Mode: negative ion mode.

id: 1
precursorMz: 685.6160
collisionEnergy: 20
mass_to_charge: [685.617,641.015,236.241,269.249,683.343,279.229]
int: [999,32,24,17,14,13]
Ion formula probably C45H81O4-. Retention 429 s.

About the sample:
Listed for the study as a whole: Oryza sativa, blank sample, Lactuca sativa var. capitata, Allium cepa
MS platform: Waters Xevo G2 Q-Tof
This injection: organism: Zingiber mioga; tissue: spike inflorescence
Project: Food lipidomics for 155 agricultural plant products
